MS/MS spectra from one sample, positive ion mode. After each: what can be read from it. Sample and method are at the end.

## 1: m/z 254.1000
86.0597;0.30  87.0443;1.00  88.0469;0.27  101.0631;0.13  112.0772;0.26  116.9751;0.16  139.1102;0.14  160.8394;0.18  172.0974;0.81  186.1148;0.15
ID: Likely formula C10H17NO5 ([M+Na]+, ion C10H17NNaO5+). Class: Carboxylic acids and derivatives. A better scan would help confirm this. Estimated probability 0.74. tR 647 s.
Candidates for C10H17NO5 [M+Na]+, with the chance of each: 2-[acetyl(2-acetyloxyethyl)amino]ethyl acetate, CC(=O)OCCN(CCOC(C)=O)C(C)=O (0.37); something else (0.63)

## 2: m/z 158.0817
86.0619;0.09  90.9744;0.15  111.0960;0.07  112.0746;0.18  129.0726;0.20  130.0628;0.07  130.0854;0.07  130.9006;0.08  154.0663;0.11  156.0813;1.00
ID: Tentative composition C7H12NO3+. A better scan would help confirm this. Some main peaks are unassigned, so the spectrum may be mixed. tR 748 s.

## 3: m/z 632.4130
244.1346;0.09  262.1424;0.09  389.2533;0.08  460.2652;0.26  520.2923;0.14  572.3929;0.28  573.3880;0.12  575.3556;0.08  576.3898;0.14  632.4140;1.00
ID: Mass differences fit C2H4O2 to 572.3929. Tentative composition C34H59NNaO8+. A better scan would help confirm this. Estimated probability 0.73. tR 521 s.

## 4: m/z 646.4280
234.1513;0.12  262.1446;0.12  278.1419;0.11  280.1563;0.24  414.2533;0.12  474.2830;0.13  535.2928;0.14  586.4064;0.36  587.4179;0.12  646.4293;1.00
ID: Mass differences fit C2H4O2 to 586.4064. Tentative composition C35H61NNaO8+. A better scan would help confirm this. Estimated probability 0.75. tR 560 s.

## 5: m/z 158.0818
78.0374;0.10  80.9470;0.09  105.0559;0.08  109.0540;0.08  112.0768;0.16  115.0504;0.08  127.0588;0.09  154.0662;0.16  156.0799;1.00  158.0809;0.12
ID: Mass differences fit CH2O2 to 112.0768. Tentative composition C7H12NO3+. Some main peaks are unassigned, so the spectrum may be mixed. tR 686 s.

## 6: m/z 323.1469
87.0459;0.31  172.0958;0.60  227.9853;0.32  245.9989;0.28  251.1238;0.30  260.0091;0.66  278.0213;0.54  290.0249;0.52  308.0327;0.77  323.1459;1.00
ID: Small ions: 87.0459 C4H7O2+. No confident formula. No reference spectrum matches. tR 769 s.

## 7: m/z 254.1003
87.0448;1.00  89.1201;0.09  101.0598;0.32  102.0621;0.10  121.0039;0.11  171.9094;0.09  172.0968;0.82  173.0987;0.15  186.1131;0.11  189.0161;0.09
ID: [M+Na]+ of C10H17NO5; best candidate, uncertain: 2-[acetyl(2-acetyloxyethyl)amino]ethyl acetate, CC(=O)OCCN(CCOC(C)=O)C(C)=O. Estimated probability 0.58. tR 744 s.
Candidates for C10H17NO5 [M+Na]+, with the chance of each: 2-[acetyl(2-acetyloxyethyl)amino]ethyl acetate, CC(=O)OCCN(CCOC(C)=O)C(C)=O (0.58); something else (0.42)

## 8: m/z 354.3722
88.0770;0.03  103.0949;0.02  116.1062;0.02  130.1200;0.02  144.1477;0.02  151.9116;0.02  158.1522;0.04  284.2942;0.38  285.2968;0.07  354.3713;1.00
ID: [M+H]+ of C23H47NO; probably amylamine-C18:0, CCCCCCCCCCCCCCCCCC(=O)NCCCCC or a near isomer. Class: Fatty Acyls. Estimated probability 0.75. tR 594 s.
Candidates for C23H47NO [M+H]+, with the chance of each: amylamine-C18:0, CCCCCCCCCCCCCCCCCC(=O)NCCCCC (0.15); N-(3-methylbutyl)octadecanamide, CCCCCCCCCCCCCCCCCC(=O)NCCC(C)C (0.11); something else (0.74)

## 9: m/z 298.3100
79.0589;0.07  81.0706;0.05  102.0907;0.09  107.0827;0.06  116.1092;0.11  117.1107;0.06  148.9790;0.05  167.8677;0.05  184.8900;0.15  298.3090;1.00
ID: Tentative composition C19H40NO+. tR 545 s.

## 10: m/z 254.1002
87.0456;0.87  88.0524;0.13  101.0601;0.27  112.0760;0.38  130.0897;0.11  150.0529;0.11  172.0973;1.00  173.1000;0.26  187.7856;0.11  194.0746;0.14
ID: [M+Na]+ of C10H17NO5; best candidate, uncertain: 2-[acetyl(2-acetyloxyethyl)amino]ethyl acetate, CC(=O)OCCN(CCOC(C)=O)C(C)=O. A better scan would help confirm this. Estimated probability 0.59. tR 712 s.
Candidates for C10H17NO5 [M+Na]+, with the chance of each: 2-[acetyl(2-acetyloxyethyl)amino]ethyl acetate, CC(=O)OCCN(CCOC(C)=O)C(C)=O (0.59); something else (0.41)

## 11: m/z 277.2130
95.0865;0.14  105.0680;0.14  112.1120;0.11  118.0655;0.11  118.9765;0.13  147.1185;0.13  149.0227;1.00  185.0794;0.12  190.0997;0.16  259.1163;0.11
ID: Tentative composition C18H29O2+. A better scan would help confirm this. Some main peaks are unassigned, so the spectrum may be mixed. tR 478 s.

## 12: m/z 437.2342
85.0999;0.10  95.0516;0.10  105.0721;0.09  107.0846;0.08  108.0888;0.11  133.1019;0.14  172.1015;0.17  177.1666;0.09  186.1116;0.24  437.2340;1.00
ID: Small ions: 85.0999 C6H13+. No confident formula. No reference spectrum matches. tR 603 s.

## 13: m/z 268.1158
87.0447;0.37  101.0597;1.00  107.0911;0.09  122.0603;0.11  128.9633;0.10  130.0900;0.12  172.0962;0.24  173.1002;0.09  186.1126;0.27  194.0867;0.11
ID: Mass differences fit C6H10O4 to 122.0603. Small ions: 87.0447 C4H7O2+. Ranked ion formulas (unconfirmed): C13H18NO5+ (56% of fragment height). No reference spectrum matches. tR 753 s.

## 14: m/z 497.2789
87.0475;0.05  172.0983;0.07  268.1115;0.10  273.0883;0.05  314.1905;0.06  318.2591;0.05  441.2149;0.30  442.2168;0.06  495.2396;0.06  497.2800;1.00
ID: Mass differences fit C4H8 to 441.2149. Tentative composition C28H43NaO4P+. This ion alone may not settle the call. tR 526 s.

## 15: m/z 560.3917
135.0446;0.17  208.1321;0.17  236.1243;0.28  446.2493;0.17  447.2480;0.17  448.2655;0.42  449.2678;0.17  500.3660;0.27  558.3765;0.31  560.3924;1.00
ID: Tentative composition C31H55NNaO6+. A better scan would help confirm this. tR 561 s.

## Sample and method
Source given for the study: environmental samples
Instrument: maXis
Preparation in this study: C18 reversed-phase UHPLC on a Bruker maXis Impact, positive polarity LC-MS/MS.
Setting: cave
Material: bacterial isolate
Data set: Cave Bacteria Metabolic Profiling
Repository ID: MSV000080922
